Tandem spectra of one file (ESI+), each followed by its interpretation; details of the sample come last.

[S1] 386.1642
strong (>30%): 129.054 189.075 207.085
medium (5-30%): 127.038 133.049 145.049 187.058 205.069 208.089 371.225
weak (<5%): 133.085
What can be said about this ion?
Candidate ion formulas, none certain: C18H28NO6S+, score 0.18. It comes off at 23 s.

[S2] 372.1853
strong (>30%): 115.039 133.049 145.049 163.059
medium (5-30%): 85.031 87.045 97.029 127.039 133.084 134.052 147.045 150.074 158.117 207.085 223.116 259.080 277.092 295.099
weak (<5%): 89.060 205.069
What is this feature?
Likely formula C14H26O10 ([M+NH4]+, ion C14H30NO10+). Class: Organooxygen compounds. (p = 0.88). It comes off at 30 s.
Chance of each structure for C14H26O10 [M+NH4]+: CCCOC1OC(COC2OCC(O)C(O)C2O)C(O)C(O)C1O 0.16; CC(C)OC1OC(COC2OCC(O)C(O)C2O)C(O)C(O)C1O 0.04; CC(C)OC1OC(COC2OCC(O)(CO)C2O)C(O)C(O)C1O 0.03; not listed 0.77

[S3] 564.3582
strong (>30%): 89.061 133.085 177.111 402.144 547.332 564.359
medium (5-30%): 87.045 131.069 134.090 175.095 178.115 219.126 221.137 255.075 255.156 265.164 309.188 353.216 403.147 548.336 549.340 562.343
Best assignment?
Precursor loses NH3 to 547.332. Assigned ions: 547.332 C24H51O13+, 177.111 C8H17O4+, 133.085 C6H13O3+, 89.061 C4H9O2+. Likely dodecaethylene glycol, OCCOCCOCCOCCOCCOCCOCCOCCOCCOCCOCCOCCO (C24H50O13, [M+NH4]+). (p = 0.79). It comes off at 34 s.
Chance of each structure for C24H50O13 [M+NH4]+: dodecaethylene glycol, OCCOCCOCCOCCOCCOCCOCCOCCOCCOCCOCCOCCO 0.79; not listed 0.21

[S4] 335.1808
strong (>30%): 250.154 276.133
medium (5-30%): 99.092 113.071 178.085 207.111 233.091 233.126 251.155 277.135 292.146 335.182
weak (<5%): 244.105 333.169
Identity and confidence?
Low-mass fragments fit 113.071 C5H9N2O+, 99.092 C5H11N2+. Candidate ion formulas, none certain: C14H27N2O7+, score 0.14. It comes off at 35 s.

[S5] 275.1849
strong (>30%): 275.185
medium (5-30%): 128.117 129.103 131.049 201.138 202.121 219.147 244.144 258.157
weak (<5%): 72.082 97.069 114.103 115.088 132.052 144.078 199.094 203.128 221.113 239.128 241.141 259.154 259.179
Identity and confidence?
Precursor loses NH3 to 258.157, CH5N to 244.144. Main product ions: 258.157 C15H20N3O+, 202.121 C13H16NO+, 201.138 C13H17N2+, 131.049 C9H7O+. Likely formula C15H22N4O ([M+H]+, ion C15H23N4O+). Class: Cinnamic acids and derivatives. (p = 0.90). It comes off at 36 s.
Chance of each structure for C15H22N4O [M+H]+: CNC(=N)NCCCCNC(=O)C=Cc1ccccc1 (in silico) 0.19; not listed 0.81

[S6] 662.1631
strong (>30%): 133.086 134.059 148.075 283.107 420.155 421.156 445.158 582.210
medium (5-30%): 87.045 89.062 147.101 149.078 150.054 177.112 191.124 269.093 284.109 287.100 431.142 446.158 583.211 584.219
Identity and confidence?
Precursor loses SO3 to 582.210. Low-mass fragments fit 87.045 C4H7O2+. It comes off at 37 s.

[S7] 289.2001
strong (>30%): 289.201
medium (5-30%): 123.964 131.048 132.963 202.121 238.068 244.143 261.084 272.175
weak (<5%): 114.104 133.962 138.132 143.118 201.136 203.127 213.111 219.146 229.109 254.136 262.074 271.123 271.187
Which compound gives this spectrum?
Precursor loses NH3 to 272.175, C2H7N to 244.143. Likely formula C16H24N4O ([M+H]+, ion C16H25N4O+). Class: Cinnamic acids and derivatives. This scan alone may not settle the call. (p = 0.89). It comes off at 44 s.
Chance of each structure for C16H24N4O [M+H]+: CCNC(=N)NCCCCNC(=O)C=Cc1ccccc1 (in silico) 0.13; not listed 0.87

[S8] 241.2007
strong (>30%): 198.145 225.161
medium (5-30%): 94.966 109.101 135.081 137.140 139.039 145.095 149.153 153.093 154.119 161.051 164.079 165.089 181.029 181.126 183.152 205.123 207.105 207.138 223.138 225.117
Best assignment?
Ion formula probably C12H25N4O+. Another ion of the same compound would help confirm this. Much of the strong signal is not assigned to this ion. It comes off at 45 s.

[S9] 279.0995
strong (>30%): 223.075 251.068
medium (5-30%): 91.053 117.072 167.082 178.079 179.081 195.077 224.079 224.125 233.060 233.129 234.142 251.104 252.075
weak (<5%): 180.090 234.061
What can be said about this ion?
Likely calcium adduct ion: CaC9H21NO6+. (p = 0.54). It comes off at 185 s.

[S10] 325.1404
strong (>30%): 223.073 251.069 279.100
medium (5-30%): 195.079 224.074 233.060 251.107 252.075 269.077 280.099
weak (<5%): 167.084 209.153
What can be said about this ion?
Precursor loses C2H6O to 279.100. Fragment formulas: 251.069 C16H11O3+, 223.073 C15H11O2+. Likely formula C20H20O4 ([M+H]+, ion C20H21O4+). (p = 0.89). It comes off at 185 s.

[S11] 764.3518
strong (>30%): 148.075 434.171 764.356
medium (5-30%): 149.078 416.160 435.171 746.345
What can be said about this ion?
Assigned ions: 746.345 C44H48N3O8+, 148.075 C9H10NO+. Likely formula C44H49N3O9 ([M+H]+, ion C44H50N3O9+). (p = 0.77). It comes off at 220 s.

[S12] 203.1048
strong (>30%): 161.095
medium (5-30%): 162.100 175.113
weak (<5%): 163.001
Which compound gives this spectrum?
Precursor loses C2H2O to 161.095. Ion formula probably C13H15O2+. Another ion of the same compound would help confirm this. (p = 0.57). It comes off at 222 s.

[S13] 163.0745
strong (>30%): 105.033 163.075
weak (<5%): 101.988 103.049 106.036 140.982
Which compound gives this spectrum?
The ion is C10H11O2+. This scan alone may not settle the call. (p = 0.97). It comes off at 222 s.
Chance of each structure: Allyl benzoate, C=CCOC(=O)c1ccccc1 as [M+H]+ 0.34; Benzoylacetone, CC(=O)CC(=O)c1ccccc1 as [M+H]+ 0.10; 3-hydroxypropyl benzoate, O=C(OCCCO)c1ccccc1 as [M+H-H2O]+ 0.05; not listed 0.51

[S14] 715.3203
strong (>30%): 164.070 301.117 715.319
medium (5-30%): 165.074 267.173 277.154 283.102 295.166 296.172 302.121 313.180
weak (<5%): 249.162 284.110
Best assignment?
Unknown. It comes off at 224 s.

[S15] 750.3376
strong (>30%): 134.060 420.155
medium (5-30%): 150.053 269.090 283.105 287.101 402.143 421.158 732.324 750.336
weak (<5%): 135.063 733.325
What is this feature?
Candidate ion formulas, none certain: C37H52NO15+, score 0.38; C43H48N3O9+, score 0.12. It comes off at 230 s.

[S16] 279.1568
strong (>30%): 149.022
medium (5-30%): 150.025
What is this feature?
Tentatively Butyl isobutyl phthalate, CCCCOC(=O)c1ccccc1C(=O)OCC(C)C or a related isomer (C16H22O4, [M+H]+). Class: Benzene and substituted derivatives. This scan alone may not settle the call. (p = 0.52). It comes off at 242 s.

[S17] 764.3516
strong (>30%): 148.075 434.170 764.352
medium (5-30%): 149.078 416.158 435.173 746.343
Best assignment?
Likely formula C44H49N3O9 ([M+H]+, ion C44H50N3O9+). (p = 0.77). It comes off at 246 s.

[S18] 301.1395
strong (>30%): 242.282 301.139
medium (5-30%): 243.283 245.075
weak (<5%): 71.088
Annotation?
The ion is C16H22NaO4+. Another ion of the same compound would help confirm this. It comes off at 249 s.

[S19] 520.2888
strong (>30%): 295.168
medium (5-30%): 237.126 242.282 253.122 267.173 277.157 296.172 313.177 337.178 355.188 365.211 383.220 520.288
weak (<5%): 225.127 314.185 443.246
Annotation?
Likely formula C28H38O8 ([M+NH4]+, ion C28H42NO8+). Class: Prenol lipids. (p = 0.81). It comes off at 254 s.

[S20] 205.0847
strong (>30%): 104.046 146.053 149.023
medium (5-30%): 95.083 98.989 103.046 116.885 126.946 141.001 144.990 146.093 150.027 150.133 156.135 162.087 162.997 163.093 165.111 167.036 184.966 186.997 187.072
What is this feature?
Precursor loses H2O to 187.072, C4H8 to 149.023. It comes off at 255 s.

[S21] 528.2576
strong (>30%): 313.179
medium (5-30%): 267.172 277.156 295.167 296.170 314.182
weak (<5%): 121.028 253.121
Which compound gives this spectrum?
Fragment formulas: 313.179 C20H25O3+, 295.167 C20H23O2+, 277.156 C20H21O+, 267.172 C19H23O+. Likely formula C29H34O8 ([M+NH4]+, ion C29H38NO8+). (p = 0.87). It comes off at 274 s.

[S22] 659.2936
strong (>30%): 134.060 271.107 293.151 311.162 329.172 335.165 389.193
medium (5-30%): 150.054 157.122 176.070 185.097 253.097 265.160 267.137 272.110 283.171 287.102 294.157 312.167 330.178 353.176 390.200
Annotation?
Assigned ions: 335.165 C22H23O3+, 271.107 C15H15N2O3+, 267.137 C18H19O2+, 253.097 C15H13N2O2+, 150.054 C8H8NO2+, 134.060 C8H8NO+. Tentatively Milliamine H, CNc1ccccc1C(=O)Nc1ccccc1C(=O)OC1C(C)C2(O)C(C=C(C)C(O)C3(O)C(=O)C(C)=CC32)C2C(C)(C)C12OC(C)=O or a related isomer (C37H42N2O9, [M+H]+). Class: Prenol lipids. (p = 0.50). It comes off at 288 s.
Chance of each structure for C37H42N2O9 [M+H]+: Milliamine H, CNc1ccccc1C(=O)Nc1ccccc1C(=O)OC1C(C)C2(O)C(C=C(C)C(O)C3(O)C(=O)C(C)=CC32)C2C(C)(C)C12OC(C)=O 0.10; not listed 0.90

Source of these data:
Species: Euphorbia milii
MS platform: Maxis II q-TOF
Preparation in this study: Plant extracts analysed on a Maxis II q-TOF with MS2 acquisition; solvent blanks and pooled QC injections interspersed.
Sample metadata: material: stem
Data set: Various plant parts
Repository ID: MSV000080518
